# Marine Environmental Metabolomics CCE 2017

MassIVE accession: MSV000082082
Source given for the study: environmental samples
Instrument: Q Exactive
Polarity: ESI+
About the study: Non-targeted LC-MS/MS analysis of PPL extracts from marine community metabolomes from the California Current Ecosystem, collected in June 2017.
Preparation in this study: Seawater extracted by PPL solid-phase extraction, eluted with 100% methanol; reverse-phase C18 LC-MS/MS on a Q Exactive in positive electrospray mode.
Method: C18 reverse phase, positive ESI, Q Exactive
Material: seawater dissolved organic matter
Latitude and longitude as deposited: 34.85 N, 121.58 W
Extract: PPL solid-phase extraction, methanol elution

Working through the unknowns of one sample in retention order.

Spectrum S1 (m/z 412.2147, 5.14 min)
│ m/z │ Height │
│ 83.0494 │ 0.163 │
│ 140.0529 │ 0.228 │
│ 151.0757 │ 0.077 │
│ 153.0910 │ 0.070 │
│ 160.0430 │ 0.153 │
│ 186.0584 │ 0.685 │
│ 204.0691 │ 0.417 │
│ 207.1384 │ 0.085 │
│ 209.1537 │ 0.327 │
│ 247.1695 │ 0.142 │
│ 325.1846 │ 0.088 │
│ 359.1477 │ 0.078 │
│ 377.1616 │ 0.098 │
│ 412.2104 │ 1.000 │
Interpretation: Candidate ion formulas, none certain: C21H34NO5S+, score 0.70. If C21H34NO5S+: main product ions: 325.1846 C18H29O3S+, 247.1695 C16H23O2+, 209.1537 C13H21O2+, 207.1384 C13H19O2+, 204.0691 C8H14NO3S+, 186.0584 C8H12NO2S+, 160.0430 C6H10NO2S+, 153.0910 C9H13O2+, 151.0757 C9H11O2+, 140.0529 C7H10NS+, 83.0494 C5H7O+.

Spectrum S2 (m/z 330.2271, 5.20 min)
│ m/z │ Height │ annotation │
│ 81.0701 │ 1.000 │ C6H9+ │
│ 84.0446 │ 0.084 │ C4H6NO+ │
│ 95.0856 │ 0.423 │ C7H11+ │
│ 116.0707 │ 0.168 │ C5H10NO2+ │
│ 130.0500 │ 0.146 │ C5H8NO3+ │
│ 137.1326 │ 0.492 │ C10H17+ (loss of C7H15NO5) │
│ 162.0763 │ 0.658 │ C6H12NO4+ (loss of C11H20O) │
│ 267.1237 │ 0.050 │  │
│ 295.1172 │ 0.069 │  │
│ 298.2017 │ 0.068 │ C16H28NO4+ (loss of CH4O) │
│ 313.1270 │ 0.041 │  │
Interpretation: C17H32NO5+; most likely C17H31NO5 as [M+H]+. No structure assigned.

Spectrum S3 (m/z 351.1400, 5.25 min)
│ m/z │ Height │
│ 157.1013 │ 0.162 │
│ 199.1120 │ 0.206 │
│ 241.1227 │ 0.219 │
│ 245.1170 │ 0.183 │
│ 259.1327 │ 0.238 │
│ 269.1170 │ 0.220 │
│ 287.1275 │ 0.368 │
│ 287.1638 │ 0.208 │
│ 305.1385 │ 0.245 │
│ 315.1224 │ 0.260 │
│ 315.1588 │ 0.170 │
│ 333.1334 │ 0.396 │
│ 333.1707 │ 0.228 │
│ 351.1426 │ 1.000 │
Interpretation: Low-mass fragments fit 157.1013 C12H13+.

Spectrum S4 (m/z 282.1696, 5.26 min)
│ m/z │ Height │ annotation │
│ 107.0857 │ 0.119 │ C8H11+ (loss of C7H13NO4) │
│ 109.1012 │ 0.083 │ C8H13+ (*C(C)=CCC=C(C)C) │
│ 135.0807 │ 0.086 │ C9H11O+ (loss of C6H13NO3) │
│ 147.1170 │ 0.098 │ C11H15+ (loss of C4H9NO4) │
│ 153.0912 │ 0.088 │ C9H13O2+ (loss of C6H11NO2) │
│ 180.1019 │ 0.107 │ C10H14NO2+ (loss of C5H10O2) │
│ 190.1222 │ 0.096 │ C12H16NO+ (loss of C3H8O3) │
│ 200.0914 │ 0.131 │ C9H14NO4+ (loss of C6H10) │
│ 218.1180 │ 0.084 │ C13H16NO2+ (loss of C2H8O2) │
│ 226.1070 │ 0.092 │ C11H16NO4+ (*CC=C(C)C1CNC(C(=O)O)C1CC(=O)O) │
│ 236.1285 │ 0.607 │ C13H18NO3+ (loss of C2H6O) │
│ 236.1649 │ 0.552 │ C14H22NO2+ (loss of CH2O2) │
│ 264.1247 │ 0.135 │  │
│ 282.1701 │ 1.000 │ precursor │
Interpretation: [M+H]+ of C15H23NO4, probably Dainic Acid A, CC(C)=CCC=C(C)C1CNC(C(=O)O)C1CC(=O)O. Class: Carboxylic acids and derivatives.
Ranked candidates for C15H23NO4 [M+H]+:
  Dainic Acid A, CC(C)=CCC=C(C)C1CNC(C(=O)O)C1CC(=O)O: 0.82
  something else: 0.18

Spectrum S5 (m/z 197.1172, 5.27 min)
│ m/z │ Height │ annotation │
│ 93.0699 │ 0.135 │ C7H9+ (loss of C4H8O3) │
│ 107.0856 │ 0.337 │ C8H11+ (loss of C3H6O3) │
│ 109.1013 │ 0.492 │ C8H13+ (loss of C3H4O3) │
│ 123.0807 │ 0.127 │ C8H11O+ (loss of C3H6O2) │
│ 125.0961 │ 0.172 │ C8H13O+ (loss of C3H4O2) │
│ 133.1013 │ 0.330 │  │
│ 135.1168 │ 0.275 │ C10H15+ (loss of CH2O3) │
│ 137.0962 │ 0.232 │ C9H13O+ (loss of C2H4O2) │
│ 151.1119 │ 0.234 │ C10H15O+ (loss of CH2O2) │
│ 155.1068 │ 1.000 │ C9H15O2+ (loss of C2H2O) │
│ 161.0963 │ 0.220 │ C11H13O+ (loss of 2 H2O) │
│ 165.0744 │ 0.890 │  │
│ 179.1069 │ 0.790 │ C11H15O2+ (loss of H2O) │
│ 197.1170 │ 0.927 │ precursor │
Interpretation: Tentatively Loliolide, CC1(C)CC(O)CC2(C)OC(=O)C=C12 (C11H16O3, [M+H]+).
Ranked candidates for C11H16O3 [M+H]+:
  Loliolide, CC1(C)CC(O)CC2(C)OC(=O)C=C12: 0.54
  2-acetyl-4,4,6-trimethylcyclohexane-1,3-dione, CC(=O)C1C(=O)C(C)CC(C)(C)C1=O: 0.03
  something else: 0.43

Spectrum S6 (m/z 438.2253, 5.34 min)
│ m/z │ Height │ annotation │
│ 86.0965 │ 0.193 │ C5H12N+ │
│ 104.1071 │ 1.000 │ C5H14NO+ │
│ 125.0000 │ 0.076 │ C2H6O4P+ │
│ 184.0735 │ 0.975 │ C5H15NO4P+ │
│ 420.2157 │ 0.082 │ C19H35NO7P+ (loss of H2O) │
│ 438.2263 │ 0.281 │ precursor │
Interpretation: C19H37NO8P+; most likely C19H36NO8P as [M+H]+. No structure assigned. Class: Glycerophospholipids.

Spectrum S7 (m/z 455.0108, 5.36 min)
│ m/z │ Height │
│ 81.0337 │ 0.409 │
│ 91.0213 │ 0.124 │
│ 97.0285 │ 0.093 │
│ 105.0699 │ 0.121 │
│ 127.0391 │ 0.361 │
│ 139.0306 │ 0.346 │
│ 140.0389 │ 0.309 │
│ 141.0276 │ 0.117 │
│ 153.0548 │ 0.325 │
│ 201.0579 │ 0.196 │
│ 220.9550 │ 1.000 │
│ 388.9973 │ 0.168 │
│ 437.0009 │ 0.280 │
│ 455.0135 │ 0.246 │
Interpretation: Precursor loses H2O to 437.0009. Low-mass fragments fit 153.0548 C8H9O3+, 127.0391 C6H7O3+, 105.0699 C8H9+, 97.0285 C5H5O2+, 81.0337 C5H5O+.

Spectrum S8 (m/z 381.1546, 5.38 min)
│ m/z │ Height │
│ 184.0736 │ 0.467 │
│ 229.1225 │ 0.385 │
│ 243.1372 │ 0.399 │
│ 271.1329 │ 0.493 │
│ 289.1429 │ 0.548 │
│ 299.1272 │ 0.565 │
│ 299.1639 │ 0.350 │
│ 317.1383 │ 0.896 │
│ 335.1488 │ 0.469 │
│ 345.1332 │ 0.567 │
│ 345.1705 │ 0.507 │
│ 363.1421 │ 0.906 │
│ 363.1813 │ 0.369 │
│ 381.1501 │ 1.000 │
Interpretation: Precursor loses 2 H2O to 345.1332, CH2O2 to 335.1488, CH2O2 + H2O to 317.1383.

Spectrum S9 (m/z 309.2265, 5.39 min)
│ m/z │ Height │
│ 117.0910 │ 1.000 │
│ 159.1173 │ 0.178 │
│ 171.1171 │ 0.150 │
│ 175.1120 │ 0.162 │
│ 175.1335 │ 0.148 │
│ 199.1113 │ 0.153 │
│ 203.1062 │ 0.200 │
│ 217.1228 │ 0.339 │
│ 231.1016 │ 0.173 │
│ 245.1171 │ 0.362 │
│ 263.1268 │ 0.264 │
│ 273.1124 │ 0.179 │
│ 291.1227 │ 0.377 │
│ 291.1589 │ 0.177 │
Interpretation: C15H33O6+; most likely C15H32O6 as [M+H]+. No structure assigned. Much of the strong signal is not assigned to this ion.

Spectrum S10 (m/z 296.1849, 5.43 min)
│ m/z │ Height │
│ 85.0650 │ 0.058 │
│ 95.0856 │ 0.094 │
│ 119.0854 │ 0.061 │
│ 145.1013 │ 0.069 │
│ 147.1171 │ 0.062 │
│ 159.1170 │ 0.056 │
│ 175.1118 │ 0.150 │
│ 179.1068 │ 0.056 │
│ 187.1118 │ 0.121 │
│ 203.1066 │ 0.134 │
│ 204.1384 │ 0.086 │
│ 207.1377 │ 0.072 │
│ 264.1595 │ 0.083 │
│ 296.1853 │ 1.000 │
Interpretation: Precursor loses CH4O to 264.1595. Candidate ion formulas, none certain: C16H26NO4+, score 0.86. If C16H26NO4+: assigned ions: 264.1595 C15H22NO3+, 207.1377 C13H19O2+, 204.1384 C13H18NO+, 203.1066 C13H15O2+, 187.1118 C13H15O+, 179.1068 C11H15O2+, 175.1118 C12H15O+, 159.1170 C12H15+, 147.1171 C11H15+, 119.0854 C9H11+, 95.0856 C7H11+, 85.0650 C5H9O+.

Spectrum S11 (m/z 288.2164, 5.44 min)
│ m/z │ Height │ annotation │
│ 97.0650 │ 0.078 │ C6H9O+ (loss of C9H21NO3) │
│ 107.0858 │ 0.066 │ C8H11+ (loss of C7H19NO4) │
│ 113.0963 │ 0.094 │ C7H13O+ (loss of C8H17NO3) │
│ 121.1011 │ 0.060 │  │
│ 123.0808 │ 0.106 │ C8H11O+ (loss of C7H19NO3) │
│ 149.0961 │ 0.065 │ C10H13O+ (loss of C5H17NO3) │
│ 155.1068 │ 1.000 │ C9H15O2+ (loss of C6H15NO2) │
│ 184.1700 │ 0.165 │ C11H22NO+ (loss of C4H8O3) │
│ 185.1731 │ 0.420 │  │
│ 207.1383 │ 0.064 │ C13H19O2+ (loss of C2H11NO2) │
│ 225.1128 │ 0.072 │  │
│ 243.1594 │ 0.104 │ C13H23O4+ (loss of C2H7N) │
│ 271.1168 │ 0.100 │  │
Interpretation: Best ion formula, uncertain: C15H30NO4+.

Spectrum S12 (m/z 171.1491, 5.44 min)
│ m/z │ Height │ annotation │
│ 83.0857 │ 0.122 │ C6H11+ (loss of C3H8N2O) │
│ 89.0710 │ 0.762 │ C3H9N2O+ (loss of C6H10) │
│ 171.1493 │ 1.000 │ precursor │
Interpretation: C9H19N2O+; most likely C9H18N2O as [M+H]+. No structure assigned.
Ranked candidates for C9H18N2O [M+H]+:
  2-amino-N-cyclohexylpropanamide, CC(N)C(=O)NC1CCCCC1: 0.08
  2-(methylamino)-N-(1-methylcyclopentyl)acetamide, CNCC(=O)NC1(C)CCCC1: 0.04
  1-Cyclohexyl-3-ethylurea, CCNC(=O)NC1CCCCC1: 0.04
  something else: 0.84

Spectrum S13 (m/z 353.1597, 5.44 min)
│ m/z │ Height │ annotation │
│ 159.1169 │ 0.335 │ C12H15+ (loss of C6H10O7) │
│ 187.1117 │ 0.392 │ C13H15O+ (loss of C5H10O6) │
│ 201.1275 │ 0.371 │ C14H17O+ (loss of C4H8O6) │
│ 215.1070 │ 0.398 │ C14H15O2+ (loss of C4H10O5) │
│ 229.1223 │ 0.485 │ C15H17O2+ (loss of C3H8O5) │
│ 243.1379 │ 0.523 │ C16H19O2+ (loss of C2H6O5) │
│ 261.1481 │ 0.389 │ C16H21O3+ (loss of C2H4O4) │
│ 271.1329 │ 0.640 │ C17H19O3+ (loss of CH6O4) │
│ 275.1271 │ 0.328 │ C16H19O4+ (loss of C2H6O3) │
│ 289.1435 │ 0.919 │ C17H21O4+ (loss of CH2O2 + H2O) │
│ 307.1544 │ 0.692 │ C17H23O5+ (loss of CH2O2) │
│ 317.1387 │ 0.686 │ C18H21O5+ (loss of 2 H2O) │
│ 335.1490 │ 1.000 │ C18H23O6+ (loss of H2O) │
│ 353.1595 │ 0.999 │ precursor │
Interpretation: C18H25O7+; most likely C18H24O7 as [M+H]+. No structure assigned.

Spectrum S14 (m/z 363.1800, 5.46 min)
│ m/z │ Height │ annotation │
│ 157.1017 │ 0.197 │ C12H13+ │
│ 193.1314 │ 1.000 │  │
│ 229.1219 │ 0.194 │ C15H17O2+ (loss of C5H10O4) │
│ 257.1159 │ 0.219 │  │
│ 257.1538 │ 0.191 │ C17H21O2+ (loss of C3H6O4) │
│ 271.1328 │ 0.229 │ C17H19O3+ (loss of C3H8O3) │
│ 299.1276 │ 0.396 │ C18H19O4+ (loss of C2H8O2) │
│ 299.1638 │ 0.352 │ C19H23O3+ (loss of CH2O2 + H2O) │
│ 317.1387 │ 0.346 │ C18H21O5+ (loss of C2H6O) │
│ 317.1748 │ 0.230 │ C19H25O4+ (loss of CH2O2) │
│ 327.1596 │ 0.291 │ C20H23O4+ (loss of 2 H2O) │
│ 345.1337 │ 0.431 │  │
│ 345.1716 │ 0.361 │  │
│ 363.1818 │ 0.701 │ precursor │
Interpretation: C20H27O6+; most likely C20H26O6 as [M+H]+. No structure assigned.

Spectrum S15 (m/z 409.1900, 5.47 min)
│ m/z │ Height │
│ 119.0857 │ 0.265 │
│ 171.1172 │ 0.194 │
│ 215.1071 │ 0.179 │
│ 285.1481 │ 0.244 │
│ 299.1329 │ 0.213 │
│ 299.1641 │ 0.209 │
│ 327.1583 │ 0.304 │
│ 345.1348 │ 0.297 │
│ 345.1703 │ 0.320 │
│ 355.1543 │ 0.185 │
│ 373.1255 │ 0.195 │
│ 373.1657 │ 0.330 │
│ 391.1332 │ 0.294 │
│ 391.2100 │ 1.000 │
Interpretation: Reads as calcium adduct ion (CaC17H36NO5Cl+). This scan alone may not settle the call.

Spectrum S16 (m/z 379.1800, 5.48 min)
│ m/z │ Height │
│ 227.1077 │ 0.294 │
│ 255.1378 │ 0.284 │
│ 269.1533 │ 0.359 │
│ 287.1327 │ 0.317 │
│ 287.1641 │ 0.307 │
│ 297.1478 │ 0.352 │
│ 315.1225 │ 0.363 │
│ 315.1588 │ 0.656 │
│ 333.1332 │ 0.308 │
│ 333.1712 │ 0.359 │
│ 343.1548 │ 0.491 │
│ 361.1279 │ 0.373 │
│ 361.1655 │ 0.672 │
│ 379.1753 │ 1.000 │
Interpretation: No annotation.

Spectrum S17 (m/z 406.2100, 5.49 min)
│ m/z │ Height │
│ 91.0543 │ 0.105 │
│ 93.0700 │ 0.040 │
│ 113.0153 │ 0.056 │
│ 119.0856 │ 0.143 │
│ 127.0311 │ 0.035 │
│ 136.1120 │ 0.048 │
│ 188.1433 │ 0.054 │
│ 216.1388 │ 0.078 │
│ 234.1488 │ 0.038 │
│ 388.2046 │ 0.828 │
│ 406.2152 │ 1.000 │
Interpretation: Low-mass fragments fit 136.1120 C9H14N+, 119.0856 C9H11+, 91.0543 C7H7+.

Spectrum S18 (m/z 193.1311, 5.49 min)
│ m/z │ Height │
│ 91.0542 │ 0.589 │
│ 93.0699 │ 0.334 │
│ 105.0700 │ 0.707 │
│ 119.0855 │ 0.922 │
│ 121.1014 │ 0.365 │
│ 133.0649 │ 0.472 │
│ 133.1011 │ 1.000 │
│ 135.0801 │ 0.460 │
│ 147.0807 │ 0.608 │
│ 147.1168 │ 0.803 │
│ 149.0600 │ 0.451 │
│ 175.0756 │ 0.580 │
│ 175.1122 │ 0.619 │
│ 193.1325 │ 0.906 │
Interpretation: Unassigned.

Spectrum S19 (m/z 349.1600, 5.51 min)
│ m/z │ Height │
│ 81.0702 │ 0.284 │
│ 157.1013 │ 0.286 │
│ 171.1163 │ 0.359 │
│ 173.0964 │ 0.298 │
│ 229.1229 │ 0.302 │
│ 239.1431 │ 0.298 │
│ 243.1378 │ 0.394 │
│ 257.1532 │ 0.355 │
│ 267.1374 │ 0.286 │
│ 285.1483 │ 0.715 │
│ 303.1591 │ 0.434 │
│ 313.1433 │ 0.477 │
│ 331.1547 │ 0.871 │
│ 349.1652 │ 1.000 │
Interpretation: Low-mass fragments fit 171.1163 C13H15+, 157.1013 C12H13+, 81.0702 C6H9+.

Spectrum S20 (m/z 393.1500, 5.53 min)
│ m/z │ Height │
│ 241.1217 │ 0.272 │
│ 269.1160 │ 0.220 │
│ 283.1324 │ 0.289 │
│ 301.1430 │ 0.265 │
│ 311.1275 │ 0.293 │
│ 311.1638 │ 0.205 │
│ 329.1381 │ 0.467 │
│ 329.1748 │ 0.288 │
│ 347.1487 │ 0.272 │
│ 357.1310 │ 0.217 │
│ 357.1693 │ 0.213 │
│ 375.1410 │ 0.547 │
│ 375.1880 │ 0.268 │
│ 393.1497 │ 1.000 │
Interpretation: Reads as calcium adduct ion (CaC15H31NO6S+).

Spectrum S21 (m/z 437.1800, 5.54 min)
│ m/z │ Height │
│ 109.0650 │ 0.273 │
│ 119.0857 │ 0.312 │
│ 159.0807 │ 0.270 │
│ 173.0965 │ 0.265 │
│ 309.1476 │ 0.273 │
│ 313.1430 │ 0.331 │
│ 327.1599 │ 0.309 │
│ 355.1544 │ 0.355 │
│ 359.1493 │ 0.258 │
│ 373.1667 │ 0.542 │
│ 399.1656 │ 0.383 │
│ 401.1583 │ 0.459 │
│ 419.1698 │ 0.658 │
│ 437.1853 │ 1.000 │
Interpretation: Precursor loses H2O to 419.1698, 2 H2O to 401.1583. Low-mass fragments fit 119.0857 C9H11+, 109.0650 C7H9O+.

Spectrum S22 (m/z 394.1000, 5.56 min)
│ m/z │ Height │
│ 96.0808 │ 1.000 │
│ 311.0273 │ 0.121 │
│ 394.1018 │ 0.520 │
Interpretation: Low-mass fragments fit 96.0808 C6H10N+. Candidate ion formulas, none certain: C13H21N3O9P+, score 0.19.

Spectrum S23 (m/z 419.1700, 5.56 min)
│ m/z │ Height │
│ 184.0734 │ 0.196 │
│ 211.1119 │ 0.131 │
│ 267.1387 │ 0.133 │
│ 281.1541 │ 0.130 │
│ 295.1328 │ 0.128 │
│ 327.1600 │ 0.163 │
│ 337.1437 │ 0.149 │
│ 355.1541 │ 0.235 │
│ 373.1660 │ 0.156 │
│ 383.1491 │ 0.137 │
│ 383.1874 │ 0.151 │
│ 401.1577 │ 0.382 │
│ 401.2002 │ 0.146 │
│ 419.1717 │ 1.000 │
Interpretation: Precursor loses 2 H2O to 383.1491, CH2O2 to 373.1660, CH2O2 + H2O to 355.1541.

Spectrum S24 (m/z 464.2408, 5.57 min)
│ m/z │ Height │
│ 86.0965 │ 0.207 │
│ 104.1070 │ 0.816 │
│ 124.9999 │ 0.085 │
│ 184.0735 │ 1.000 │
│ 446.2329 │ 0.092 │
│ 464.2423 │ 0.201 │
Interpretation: Low-mass fragments fit 104.1070 C5H14NO+, 86.0965 C5H12N+. Commonly read as 104.1070 (choline), though other structures fit.

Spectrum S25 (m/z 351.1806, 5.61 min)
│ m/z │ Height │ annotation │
│ 171.1174 │ 0.401 │ C13H15+ (loss of C6H12O6) │
│ 227.1068 │ 0.386 │  │
│ 241.1231 │ 0.459 │ C16H17O2+ (loss of C3H10O4) │
│ 259.1338 │ 0.658 │ C16H19O3+ (loss of C3H8O3) │
│ 269.1527 │ 0.456 │ C18H21O2+ (loss of CH6O4) │
│ 287.1276 │ 0.781 │ C17H19O4+ (loss of C2H8O2) │
│ 287.1642 │ 0.611 │ C18H23O3+ (loss of CH2O2 + H2O) │
│ 289.1439 │ 0.508 │ C17H21O4+ (loss of C2H6O2) │
│ 305.1382 │ 0.620 │ C17H21O5+ (loss of C2H6O) │
│ 315.1226 │ 0.509 │  │
│ 315.1589 │ 0.489 │ C19H23O4+ (loss of 2 H2O) │
│ 333.1331 │ 1.000 │  │
│ 333.1698 │ 0.683 │ C19H25O5+ (loss of H2O) │
│ 351.1798 │ 0.859 │ precursor │
Interpretation: C19H27O6+; most likely C19H26O6 as [M+H]+. No structure assigned.

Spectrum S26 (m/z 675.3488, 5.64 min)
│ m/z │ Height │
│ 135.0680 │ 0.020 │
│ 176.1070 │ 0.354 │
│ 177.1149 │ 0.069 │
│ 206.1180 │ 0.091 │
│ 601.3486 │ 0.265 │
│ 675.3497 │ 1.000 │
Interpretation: Precursor loses C2H2O3 to 601.3486. Candidate ion formulas, none certain: C35H51N2O11+, score 0.21.

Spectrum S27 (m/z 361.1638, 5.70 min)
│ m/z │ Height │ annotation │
│ 209.1327 │ 0.041 │ C16H17+ (loss of C2H9NaO6) │
│ 241.1223 │ 0.052 │ C16H17O2+ (loss of C2H9NaO4) │
│ 255.1389 │ 0.041 │ C17H19O2+ (loss of CH7NaO4) │
│ 269.1534 │ 0.061 │ C18H21O2+ (loss of H5NaO4) │
│ 273.1470 │ 0.090 │ C15H22NaO3+ (loss of C3H4O3) │
│ 297.1482 │ 0.085 │  │
│ 301.1443 │ 0.042 │ C18H21O4+ (loss of H5NaO2) │
│ 315.1233 │ 0.044 │  │
│ 315.1589 │ 0.092 │  │
│ 317.1365 │ 0.136 │ C16H22NaO5+ (loss of C2H4O) │
│ 325.1440 │ 0.090 │  │
│ 343.1546 │ 0.129 │  │
│ 343.1926 │ 0.040 │  │
│ 361.1636 │ 1.000 │ precursor │
Interpretation: Best ion formula, uncertain: C18H26NaO6+.

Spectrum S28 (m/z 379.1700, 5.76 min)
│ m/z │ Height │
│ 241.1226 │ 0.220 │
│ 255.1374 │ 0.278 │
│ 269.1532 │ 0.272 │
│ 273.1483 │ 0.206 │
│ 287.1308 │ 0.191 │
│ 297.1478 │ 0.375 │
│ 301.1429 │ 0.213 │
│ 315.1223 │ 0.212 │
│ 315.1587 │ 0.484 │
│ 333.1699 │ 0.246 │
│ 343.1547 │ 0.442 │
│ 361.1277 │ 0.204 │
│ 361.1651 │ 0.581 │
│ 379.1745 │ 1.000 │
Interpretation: Reads as calcium adduct ion (CaC15H33NO5S+).

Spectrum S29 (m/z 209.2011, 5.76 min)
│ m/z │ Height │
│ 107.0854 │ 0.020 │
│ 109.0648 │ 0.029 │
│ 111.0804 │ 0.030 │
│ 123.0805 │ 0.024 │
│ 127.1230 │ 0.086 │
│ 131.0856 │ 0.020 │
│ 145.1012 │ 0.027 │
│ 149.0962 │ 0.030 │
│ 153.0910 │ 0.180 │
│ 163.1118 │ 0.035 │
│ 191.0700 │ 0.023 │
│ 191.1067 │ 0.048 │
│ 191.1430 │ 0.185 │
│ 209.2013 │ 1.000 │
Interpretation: Best ion formula, uncertain: C13H25N2+. This spectrum alone may not be enough to confirm it.
